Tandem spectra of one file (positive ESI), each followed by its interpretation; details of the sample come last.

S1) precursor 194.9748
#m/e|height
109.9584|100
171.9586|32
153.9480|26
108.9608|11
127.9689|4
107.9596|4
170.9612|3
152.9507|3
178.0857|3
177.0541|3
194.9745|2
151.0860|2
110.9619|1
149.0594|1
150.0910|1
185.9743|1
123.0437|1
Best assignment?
Likely inorganic or metal-containing ion. Retention time: 0.3 min.

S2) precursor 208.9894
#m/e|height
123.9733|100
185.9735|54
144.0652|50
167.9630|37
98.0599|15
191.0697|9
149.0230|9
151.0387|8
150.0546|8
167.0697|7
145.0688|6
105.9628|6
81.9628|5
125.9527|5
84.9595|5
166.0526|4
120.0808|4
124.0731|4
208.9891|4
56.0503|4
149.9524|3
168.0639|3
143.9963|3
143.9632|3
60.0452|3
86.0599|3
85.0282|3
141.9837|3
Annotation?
Reads as calcium adduct ion (CaC3H9N2O4S+). Retention time: 0.4 min.

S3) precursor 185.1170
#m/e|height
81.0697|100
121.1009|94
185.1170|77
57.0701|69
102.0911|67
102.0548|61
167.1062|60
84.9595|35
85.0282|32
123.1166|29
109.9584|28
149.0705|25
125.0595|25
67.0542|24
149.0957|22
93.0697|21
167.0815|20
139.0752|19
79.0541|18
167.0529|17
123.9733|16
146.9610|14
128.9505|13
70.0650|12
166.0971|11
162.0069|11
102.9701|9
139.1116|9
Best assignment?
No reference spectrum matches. Formula: undetermined. Precursor loses H2O to 167.1062, 2 H2O to 149.0957, C2H6O to 139.0752. Fragments with one fitting formula: 139.1116 C9H15O+, 139.0752 C8H11O2+, 125.0595 C7H9O2+, 123.1166 C9H15+, 93.0697 C7H9+, 85.0282 C4H5O2+, 81.0697 C6H9+, 79.0541 C6H7+, 67.0542 C5H7+, 57.0701 C4H9+. Retention time: 0.4 min.

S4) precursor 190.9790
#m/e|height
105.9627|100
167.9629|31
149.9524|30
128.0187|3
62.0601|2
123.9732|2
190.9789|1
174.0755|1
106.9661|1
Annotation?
Likely inorganic or metal-containing ion. Retention time: 0.3 min.

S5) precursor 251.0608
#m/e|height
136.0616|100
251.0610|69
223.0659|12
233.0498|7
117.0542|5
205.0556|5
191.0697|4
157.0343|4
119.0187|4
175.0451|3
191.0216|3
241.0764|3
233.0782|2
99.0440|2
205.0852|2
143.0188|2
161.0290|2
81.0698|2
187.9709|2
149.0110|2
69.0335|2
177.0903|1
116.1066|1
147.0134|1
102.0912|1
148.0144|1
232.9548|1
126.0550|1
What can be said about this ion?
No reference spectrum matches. Formula: undetermined. Precursor loses CO to 223.0659. Retention time: 0.3 min.

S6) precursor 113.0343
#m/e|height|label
113.0343|100|C4H5N2O2+ (precursor)
70.0287|21|C3H4NO+ (loss of HNCO)
96.0078|13|C4H2NO2+ (loss of NH3)
69.0334|12|
95.0238|4|C4H3N2O+ (loss of H2O)
67.0542|3|
71.0491|3|
96.0805|2|
95.0489|2|
72.9370|2|
79.0541|2|
85.0646|1|
69.0698|1|
90.9475|1|
68.0494|1|
70.0650|1|
86.0598|1|
72.0443|1|
95.0853|1|
71.9401|1|
91.0009|1|
97.0646|1|
57.0337|1|
71.0320|1|
What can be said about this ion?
Likely Uracil, O=c1cc[nH]c(=O)[nH]1 (C4H4N2O2, [M+H]+). Retention time: 0.3 min.
Chance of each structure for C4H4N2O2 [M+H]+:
- 0.78 Uracil, O=c1cc[nH]c(=O)[nH]1
- 0.22 not listed

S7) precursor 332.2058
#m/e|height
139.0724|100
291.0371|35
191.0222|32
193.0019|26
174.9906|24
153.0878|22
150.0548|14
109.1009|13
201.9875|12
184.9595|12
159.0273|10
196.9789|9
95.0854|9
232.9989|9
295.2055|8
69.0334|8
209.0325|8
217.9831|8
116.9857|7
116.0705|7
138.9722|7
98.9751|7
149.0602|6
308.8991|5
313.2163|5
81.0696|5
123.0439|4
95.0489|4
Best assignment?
Tentative composition C16H30NO6+. A better scan would help confirm this. Much of the strong signal is not assigned to this ion. Retention time: 0.4 min.

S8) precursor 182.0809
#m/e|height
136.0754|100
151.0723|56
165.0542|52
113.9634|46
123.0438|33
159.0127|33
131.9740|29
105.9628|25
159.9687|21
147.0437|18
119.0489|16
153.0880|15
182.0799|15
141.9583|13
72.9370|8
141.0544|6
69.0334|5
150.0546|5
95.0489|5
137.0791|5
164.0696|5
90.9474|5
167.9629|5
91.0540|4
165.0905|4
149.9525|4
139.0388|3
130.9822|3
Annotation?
[M+H]+ of C9H11NO3; best candidate, uncertain: Tyrosine, NC(Cc1ccc(O)cc1)C(=O)O. Much of the strong signal is not assigned to this ion. Retention time: 0.4 min.

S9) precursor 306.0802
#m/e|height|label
174.0383|100|C5H5N5NaO+
306.0801|29|C10H13N5NaO5+ (precursor)
113.0594|8|C6H9O2+
114.0629|4|
117.0543|3|
232.9742|3|
175.0423|2|
165.0653|2|
174.9909|1|
274.9974|1|
231.9659|1|
193.0017|1|
164.9840|1|
175.9760|1|
249.9759|1|
203.9711|1|
Identity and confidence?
[M+Na]+ of C10H13N5O5; probably Guanosine, Nc1nc2c(ncn2C2OC(CO)C(O)C2O)c(=O)[nH]1 or a near isomer. Class: Purine nucleosides. Retention time: 0.4 min.
Chance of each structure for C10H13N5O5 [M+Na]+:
- 0.38 Guanosine, Nc1nc2c(ncn2C2OC(CO)C(O)C2O)c(=O)[nH]1
- 0.62 not listed

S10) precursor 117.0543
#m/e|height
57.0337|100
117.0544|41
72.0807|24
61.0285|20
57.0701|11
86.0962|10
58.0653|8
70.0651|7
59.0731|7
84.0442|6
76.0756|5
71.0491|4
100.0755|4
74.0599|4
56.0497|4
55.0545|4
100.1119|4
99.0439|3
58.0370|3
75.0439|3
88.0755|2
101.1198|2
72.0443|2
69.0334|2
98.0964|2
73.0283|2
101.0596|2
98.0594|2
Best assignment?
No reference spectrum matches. Formula: undetermined. Precursor loses C2H4O2 to 57.0337. Fragments with one fitting formula: 61.0285 C2H5O2+, 57.0701 C4H9+, 57.0337 C3H5O+. Retention time: 0.4 min.

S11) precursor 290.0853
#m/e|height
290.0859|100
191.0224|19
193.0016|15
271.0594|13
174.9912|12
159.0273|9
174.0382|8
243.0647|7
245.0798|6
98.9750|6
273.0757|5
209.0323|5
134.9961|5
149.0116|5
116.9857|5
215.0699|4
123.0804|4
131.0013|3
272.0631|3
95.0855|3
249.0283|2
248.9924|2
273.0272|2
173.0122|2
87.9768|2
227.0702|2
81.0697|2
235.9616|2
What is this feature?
Likely metal adduct ion. Retention time: 0.4 min.

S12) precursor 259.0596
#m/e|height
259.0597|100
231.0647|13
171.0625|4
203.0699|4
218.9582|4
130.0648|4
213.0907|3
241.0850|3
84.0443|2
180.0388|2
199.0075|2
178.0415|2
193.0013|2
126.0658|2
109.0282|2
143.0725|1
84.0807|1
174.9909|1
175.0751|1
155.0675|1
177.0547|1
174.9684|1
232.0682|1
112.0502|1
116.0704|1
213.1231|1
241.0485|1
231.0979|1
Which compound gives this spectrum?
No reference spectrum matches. Formula: undetermined. Precursor loses CO to 231.0647. Fragments with one fitting formula: 126.0658 C5H8N3O+, 116.0704 C5H10NO2+, 112.0502 C4H6N3O+, 109.0282 C6H5O2+, 84.0807 C5H10N+, 84.0443 C4H6NO+. Commonly read as 84.0443 (glutamate or glutamine fragment), though other structures fit. Retention time: 0.3 min.

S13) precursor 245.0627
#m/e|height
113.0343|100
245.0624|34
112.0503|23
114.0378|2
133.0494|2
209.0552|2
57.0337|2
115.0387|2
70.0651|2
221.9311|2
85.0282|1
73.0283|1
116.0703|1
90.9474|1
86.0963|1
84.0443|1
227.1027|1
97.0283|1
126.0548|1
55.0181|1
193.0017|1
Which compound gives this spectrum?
Tentative composition C8H14NaO7+. Another ion of the same compound would help confirm this. Much of the strong signal is not assigned to this ion. Retention time: 0.4 min.

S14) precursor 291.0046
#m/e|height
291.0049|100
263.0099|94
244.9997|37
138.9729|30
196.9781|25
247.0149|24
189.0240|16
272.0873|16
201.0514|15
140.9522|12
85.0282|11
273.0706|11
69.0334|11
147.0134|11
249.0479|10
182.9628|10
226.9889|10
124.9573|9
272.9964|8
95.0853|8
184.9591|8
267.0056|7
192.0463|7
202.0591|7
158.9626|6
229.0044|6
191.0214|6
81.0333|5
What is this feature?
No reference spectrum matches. Formula: undetermined. Precursor loses CO to 263.0099, CO2 to 247.0149, CH2O2 to 244.9997, CH2O2 + H2O to 226.9889. Fragments with one fitting formula: 85.0282 C4H5O2+, 81.0333 C5H5O+, 69.0334 C4H5O+. Retention time: 0.3 min.

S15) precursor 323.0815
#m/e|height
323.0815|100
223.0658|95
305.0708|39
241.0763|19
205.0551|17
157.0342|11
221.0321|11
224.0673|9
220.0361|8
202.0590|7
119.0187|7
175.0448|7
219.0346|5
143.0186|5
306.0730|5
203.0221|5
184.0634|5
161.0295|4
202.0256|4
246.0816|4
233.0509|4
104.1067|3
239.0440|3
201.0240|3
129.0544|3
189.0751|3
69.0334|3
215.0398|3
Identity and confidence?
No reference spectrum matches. Tentative formulas, best first: C16H16N2NaO2S+, score 0.15. Precursor loses H2O to 305.0708. Retention time: 0.3 min.

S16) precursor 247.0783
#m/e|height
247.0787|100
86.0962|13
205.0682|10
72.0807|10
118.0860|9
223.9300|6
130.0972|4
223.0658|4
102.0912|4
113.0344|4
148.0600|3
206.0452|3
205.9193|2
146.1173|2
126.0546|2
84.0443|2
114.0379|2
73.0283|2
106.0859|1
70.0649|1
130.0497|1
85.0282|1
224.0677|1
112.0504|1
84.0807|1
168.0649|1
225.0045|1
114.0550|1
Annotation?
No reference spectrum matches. Formula: undetermined. Precursor loses C2H2O to 205.0682. Fragments with one fitting formula: 168.0649 C8H10NO3+, 130.0497 C5H8NO3+, 126.0546 C6H8NO2+, 114.0550 C5H8NO2+, 113.0344 C4H5N2O2+, 112.0504 C4H6N3O+, 85.0282 C4H5O2+, 84.0807 C5H10N+, 84.0443 C4H6NO+, 73.0283 C3H5O2+, 72.0807 C4H10N+, 70.0649 C4H8N+. Retention time: 0.3 min.

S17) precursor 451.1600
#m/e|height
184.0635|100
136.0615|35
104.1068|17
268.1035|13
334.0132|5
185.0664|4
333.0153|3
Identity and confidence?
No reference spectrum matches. Formula: undetermined. Fragments with one fitting formula: 136.0615 C5H6N5+, 104.1068 C5H14NO+. Commonly read as 136.0615 (protonated adenine), 104.1068 (choline), though other structures fit. Retention time: 0.3 min.

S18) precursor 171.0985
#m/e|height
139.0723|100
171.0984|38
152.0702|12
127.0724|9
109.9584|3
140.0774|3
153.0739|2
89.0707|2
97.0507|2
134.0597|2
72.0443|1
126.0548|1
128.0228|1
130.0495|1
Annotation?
Likely 2-N-(methoxymethyl)-1,3,5-triazine-2,4,6-triamine, COCNc1nc(N)nc(N)n1 (C5H10N6O, [M+H]+). Class: Triazines. Retention time: 0.3 min.
Chance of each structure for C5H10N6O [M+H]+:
- 0.73 2-N-(methoxymethyl)-1,3,5-triazine-2,4,6-triamine, COCNc1nc(N)nc(N)n1
- 0.27 not listed

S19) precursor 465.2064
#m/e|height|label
303.1542|100|C13H23N2O6+
465.2065|78|C19H33N2O11+ (precursor)
98.0599|39|C5H8NO+
235.1071|24|C12H15N2O3+
116.0704|17|C5H10NO2+
99.0439|10|C5H7O2+
250.1066|9|C13H16NO4+
304.1627|9|
218.0805|8|C12H12NO3+
85.0282|6|C4H5O2+
285.1438|6|C13H21N2O5+
188.0915|5|C8H14NO4+
238.1075|5|C12H16NO4+
176.0699|4|C10H10NO2+
71.0491|4|
138.0546|3|
203.1384|3|
69.0335|3|
157.0968|3|
97.0282|2|
257.1491|2|
236.0905|2|
190.0858|2|
267.1335|2|
236.1109|2|
209.9848|2|
282.9732|2|
140.0699|1|
What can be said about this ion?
[M+H]+ of C19H32N2O11; a weak lead is COC1=C(NC(CCC(N)=O)COC2OC(CO)C(O)C(O)C2O)CC(O)(CO)CC1=O or something close to it. Retention time: 0.3 min.
Chance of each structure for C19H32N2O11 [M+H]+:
- 0.26 COC1=C(NC(CCC(N)=O)COC2OC(CO)C(O)C(O)C2O)CC(O)(CO)CC1=O
- 0.13 COC1=C(NC(CCC(N)=O)COC2C(CO)OC(O)C(O)C2O)CC(O)(CO)CC1=O
- 0.61 not listed

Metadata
Species: Alternaria
Mass spectrometer: Q Exactive
Study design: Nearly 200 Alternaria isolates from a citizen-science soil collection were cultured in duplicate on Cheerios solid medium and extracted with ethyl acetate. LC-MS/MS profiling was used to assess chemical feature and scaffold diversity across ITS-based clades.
Extract: ethyl acetate
Material: fungal culture extract
Method: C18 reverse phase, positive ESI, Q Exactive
Time: 3 weeks
Study: Chemical and Genetic Fungal Diversity
Accession: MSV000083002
